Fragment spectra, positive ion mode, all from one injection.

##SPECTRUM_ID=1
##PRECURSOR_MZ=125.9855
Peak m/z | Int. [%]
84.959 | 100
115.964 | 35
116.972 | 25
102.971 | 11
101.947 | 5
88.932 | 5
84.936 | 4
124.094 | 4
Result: Likely inorganic or metal-containing ion. Estimated probability 0.80. Retention time: 14.7 min.

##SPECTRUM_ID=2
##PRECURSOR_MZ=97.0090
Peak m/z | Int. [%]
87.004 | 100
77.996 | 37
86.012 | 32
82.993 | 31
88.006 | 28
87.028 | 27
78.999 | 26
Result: Ion formula probably C2H3F2O2+. This scan alone may not settle the call. Retention time: 14.7 min.

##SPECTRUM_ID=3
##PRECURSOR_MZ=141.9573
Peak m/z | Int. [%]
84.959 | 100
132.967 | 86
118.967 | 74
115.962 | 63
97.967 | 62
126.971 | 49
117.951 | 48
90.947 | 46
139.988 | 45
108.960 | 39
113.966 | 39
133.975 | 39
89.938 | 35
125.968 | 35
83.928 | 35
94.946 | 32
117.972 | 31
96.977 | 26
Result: Likely inorganic or metal-containing ion. Estimated probability 0.65. Retention time: 14.7 min.

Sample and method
Organism or sample type: Homo sapiens
Instrument: maXis 4G
Preparation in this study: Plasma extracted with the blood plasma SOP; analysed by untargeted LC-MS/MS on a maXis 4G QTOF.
Clinical group: liver cirrhosis
Material: blood plasma
Data set: Nobel twin study blood plasma
